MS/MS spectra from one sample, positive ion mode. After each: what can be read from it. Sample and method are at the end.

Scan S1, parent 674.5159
# MAJOR
313.272 [C19H37O3+]
# MODERATE
139.110 275.200 [C18H27O2+] 314.275 589.473
# MINOR
93.068 [C7H9+] 95.084 [C7H11+] 109.099 119.086 [C9H11+] 121.101 125.096 [C8H13O+] 135.116 [C10H15+] 147.119 149.095 [C10H13O+] 161.130 163.111 [C11H15O+] 193.127 213.110 [C11H17O4+] 227.129 [C15H17NO+•] 229.140 239.235 [C16H31O+] 241.141 [C13H21O4+] 257.186 259.201 267.158 [C15H23O4+] 281.178 333.240 [C21H33O3+] 349.232 453.346 467.373 483.367 [C28H51O6+] 505.392 587.458 588.468 605.469 606.474
Result: Ion formula probably C37H72NO9+. This ion alone may not settle the call. Confidence 0.51. It comes off at 14.6 min.

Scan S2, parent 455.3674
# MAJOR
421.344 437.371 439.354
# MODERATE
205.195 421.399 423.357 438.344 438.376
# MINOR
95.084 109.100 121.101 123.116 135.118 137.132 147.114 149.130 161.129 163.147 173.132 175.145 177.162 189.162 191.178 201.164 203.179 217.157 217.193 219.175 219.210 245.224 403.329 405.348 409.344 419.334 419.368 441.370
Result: Small ions: 163.147 C12H19+, 123.116 C9H15+, 109.100 C8H13+, 95.084 C7H11+. It comes off at 14.6 min.

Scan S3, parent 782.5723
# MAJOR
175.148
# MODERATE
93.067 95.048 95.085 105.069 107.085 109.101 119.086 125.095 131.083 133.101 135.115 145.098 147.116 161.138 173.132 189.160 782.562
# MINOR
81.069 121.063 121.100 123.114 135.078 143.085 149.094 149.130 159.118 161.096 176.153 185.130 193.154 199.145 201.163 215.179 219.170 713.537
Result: Small ions: 173.132 C13H17+, 147.116 C11H15+, 143.085 C11H11+, 133.101 C10H13+, 107.085 C8H11+, 105.069 C8H9+, 95.085 C7H11+, 81.069 C6H9+. It comes off at 14.6 min.

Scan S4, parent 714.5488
# MAJOR
262.251 [C18H32N+] 516.475 [C34H62NO2+] 534.484 [C34H64NO3+] 696.537 [C40H74NO8+]
# MODERATE
535.484 [C38H63O+] 697.544 [C40H75NO8+•]
# MINOR
95.087 119.084 121.101 123.117 233.224 245.226 250.251 [C17H32N+] 257.124 263.254 272.259 280.261 [C18H34NO+] 368.319 407.361 441.367 504.470 505.485 517.479 518.487 519.494 552.492
Result: Tentatively the lipid HexCer 34:2;O3 (C40H75NO9, [M+H]+). Confidence 0.60. It comes off at 14.7 min.

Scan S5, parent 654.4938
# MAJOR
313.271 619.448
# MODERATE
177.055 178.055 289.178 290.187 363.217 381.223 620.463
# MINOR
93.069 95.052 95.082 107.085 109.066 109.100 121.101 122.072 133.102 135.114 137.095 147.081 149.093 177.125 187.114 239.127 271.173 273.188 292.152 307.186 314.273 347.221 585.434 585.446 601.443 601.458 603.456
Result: Small ions: 109.100 C8H13+, 107.085 C8H11+, 93.069 C7H9+. It comes off at 14.9 min.

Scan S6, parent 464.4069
# MAJOR
412.367 [C29H48O+•]
# MODERATE
397.344 [C28H45O+] 411.359 [C29H47O+] 413.370 429.370 [C29H49O2+]
# MINOR
81.069 95.084 [C7H11+] 105.070 109.100 [C8H13+] 111.115 133.100 135.116 [C10H15+] 136.085 145.099 147.117 149.129 157.101 159.116 163.145 175.145 177.165 187.147 189.162 193.120 271.204 275.272 [C20H35+] 333.277 369.347 383.366 384.339 393.347 [C29H45+] 394.356 [C29H46+•] 395.364 398.347 430.376 447.379
Result: Likely formula C29H50O3 ([M+NH4]+, ion C29H54NO3+). Class: Steroids and steroid derivatives. Confidence 0.86. It comes off at 15.1 min.

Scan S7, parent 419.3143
# MAJOR
149.022 [C8H5O3+]
# MODERATE
85.101 [C6H13+] 127.147 [C9H19+] 167.033 [C8H7O4+]
# MINOR
71.085 [C5H11+] 150.024 275.163 [C17H23O3+] 293.171
Result: Likely Diisononyl phthalate, CC(C)CCCCCCOC(=O)c1ccccc1C(=O)OCCCCCCC(C)C or a close isomer (C26H42O4, [M+H]+). Class: Benzene and substituted derivatives. Confidence 0.75. It comes off at 15.5 min.
Possible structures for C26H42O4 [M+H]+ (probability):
0.75 Diisononyl phthalate, CC(C)CCCCCCOC(=O)c1ccccc1C(=O)OCCCCCCC(C)C
0.08 Bis(3,5,5-trimethylhexyl) phthalate, CC(CCOC(=O)c1ccccc1C(=O)OCCC(C)CC(C)(C)C)CC(C)(C)C
0.17 not listed

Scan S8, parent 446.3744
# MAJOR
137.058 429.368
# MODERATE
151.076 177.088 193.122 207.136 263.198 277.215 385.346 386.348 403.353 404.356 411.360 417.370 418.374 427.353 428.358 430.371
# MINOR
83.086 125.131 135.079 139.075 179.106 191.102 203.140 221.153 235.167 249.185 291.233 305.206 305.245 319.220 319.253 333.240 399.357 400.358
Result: Small ions: 125.131 C9H17+. It comes off at 15.5 min.

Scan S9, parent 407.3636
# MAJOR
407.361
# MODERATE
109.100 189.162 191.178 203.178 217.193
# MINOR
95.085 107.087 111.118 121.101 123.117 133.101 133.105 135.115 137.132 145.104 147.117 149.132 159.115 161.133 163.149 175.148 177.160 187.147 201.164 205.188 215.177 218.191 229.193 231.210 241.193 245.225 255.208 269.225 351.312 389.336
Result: Small ions: 159.115 C12H15+, 137.132 C10H17+, 135.115 C10H15+, 123.117 C9H15+, 95.085 C7H11+. Formula candidates: C30H47+ 0.14. It comes off at 15.5 min.

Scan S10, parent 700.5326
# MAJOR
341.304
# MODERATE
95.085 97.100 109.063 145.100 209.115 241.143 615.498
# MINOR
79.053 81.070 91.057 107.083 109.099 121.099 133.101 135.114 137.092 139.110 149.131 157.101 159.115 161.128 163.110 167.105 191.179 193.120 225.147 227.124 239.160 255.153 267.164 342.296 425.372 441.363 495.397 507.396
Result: Ion formula probably C39H74NO9+. It comes off at 15.6 min.

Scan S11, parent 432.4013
# MAJOR
323.328 [C22H43O+] 397.363 [C25H49O3+]
# MODERATE
335.330 [C23H43O+] 398.371 415.368
# MINOR
71.085 [C5H11+] 81.071 83.085 [C6H11+] 85.100 [C6H13+] 95.085 [C7H11+] 97.101 [C7H13+] 99.115 109.100 [C8H13+] 111.115 [C8H15+] 119.085 123.116 [C9H15+] 125.132 [C9H17+] 135.081 137.132 [C10H17+] 139.148 [C10H19+] 149.130 151.148 155.073 165.157 167.071 177.159 205.189 305.321 324.329 341.339 [C22H45O2+] 414.366 415.206 416.375
Result: Probably MG 22:0, C25H50O4, as [M+NH4]+. Confidence 0.78. It comes off at 15.7 min.

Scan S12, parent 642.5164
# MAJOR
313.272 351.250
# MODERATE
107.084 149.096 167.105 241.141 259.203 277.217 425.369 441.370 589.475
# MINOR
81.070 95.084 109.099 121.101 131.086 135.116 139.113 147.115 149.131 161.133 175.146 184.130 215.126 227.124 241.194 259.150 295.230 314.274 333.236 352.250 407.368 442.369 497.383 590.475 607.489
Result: Small ions: 147.115 C11H15+, 135.116 C10H15+, 95.084 C7H11+. It comes off at 15.8 min.

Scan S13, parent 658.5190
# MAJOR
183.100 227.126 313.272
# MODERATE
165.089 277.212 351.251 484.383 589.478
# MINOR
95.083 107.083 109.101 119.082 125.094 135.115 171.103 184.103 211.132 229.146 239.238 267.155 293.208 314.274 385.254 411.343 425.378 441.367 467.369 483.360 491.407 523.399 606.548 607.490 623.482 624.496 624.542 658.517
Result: Neutral losses: H2O + NH3 to 623.482. It comes off at 15.8 min.

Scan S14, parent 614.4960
# MAJOR
285.240 [C17H33O3+] 335.256 [C21H35O3+] 479.368
# MODERATE
109.100 [C8H13+] 211.204 [C14H27O+] 261.219 [C18H29O+] 277.215 [C18H29O2+] 286.244 351.249 439.340 [C26H47O5+] 545.455
# MINOR
81.070 [C6H9+] 93.069 [C7H9+] 95.082 111.114 121.100 123.115 [C9H15+] 133.098 135.115 137.133 147.117 149.130 155.105 [C9H15O2+] 159.112 161.132 [C12H17+] 163.148 [C12H19+] 243.207 262.217 280.260 336.263 440.349 480.369 562.517 563.459 579.445 580.530
Result: Composition C35H68NO7+; not identified further. This scan alone may not settle the call. Confidence 0.93. It comes off at 15.8 min.
Possible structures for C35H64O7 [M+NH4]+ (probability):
0.05 Annonacin, CCCCCCCCCCCCC(O)C1CCC(C(O)CCCCC(O)CCCCCC(O)CC2=CC(C)OC2=O)O1
0.04 Goniothalamicin, CCCCCCCCCCCCCCC(O)C1CCC(C(O)CCC(O)CCCCCC(O)CC2=CC(C)OC2=O)O1
0.03 CCCCCCCCCCCCC(O)C1CCC(C(O)CCCCC(O)CCCCCC2CC(CC(C)=O)C(=O)O2)O1
0.88 not listed

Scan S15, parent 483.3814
# MAJOR
405.345 423.360 [C30H47O+] 483.380 [C32H51O3+ precursor]
# MODERATE
191.177 424.364 465.371 [C32H49O2+]
# MINOR
95.085 [C7H11+] 107.085 [C8H11+] 109.101 [C8H13+] 123.117 [C9H15+] 137.134 147.113 149.133 161.130 [C12H17+] 163.148 [C12H19+] 177.162 [C13H21+] 189.161 199.150 201.163 [C15H21+] 203.177 [C15H23+] 205.154 205.191 215.176 217.161 217.194 [C16H25+] 219.173 [C15H23O+] 219.207 233.191 241.197 251.198 [C16H27O2+] 393.349 [C29H45+] 395.361 406.353 449.442 466.366 466.374
Result: Ion formula probably C32H51O3+. This ion alone may not settle the call. Confidence 0.84. It comes off at 15.9 min.

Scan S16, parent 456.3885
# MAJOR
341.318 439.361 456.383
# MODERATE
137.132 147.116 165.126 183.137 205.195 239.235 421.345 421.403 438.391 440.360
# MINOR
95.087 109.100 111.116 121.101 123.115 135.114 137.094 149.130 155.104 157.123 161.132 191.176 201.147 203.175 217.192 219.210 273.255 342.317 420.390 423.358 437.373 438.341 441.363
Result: Neutral losses: NH3 to 439.361. Small ions: 161.132 C12H17+, 147.116 C11H15+, 111.116 C8H15+, 109.100 C8H13+. Formula candidates: C27H51N3NaO+ 0.09. It comes off at 15.9 min.

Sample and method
Organism or sample type: Euphorbia abdelkuri
Acquired on: maXis
Preparation in this study: Frozen whole plants ground, extracted with ethyl acetate then acetonitrile under sonication, redissolved at 10 mg/ml in methanol/acetonitrile 3:7 with ammonium formate; qTOF maXis II, ESI positive, reverse phase C18.
Method: LC-MS/MS reverse phase C18, ESI positive, qTOF maXis II
Extract: ethyl acetate then acetonitrile
Material: whole plant, pooled specimens
Setting: botanical garden greenhouse
Dataset: Metabolomic profiles of 43 Euphorbia species
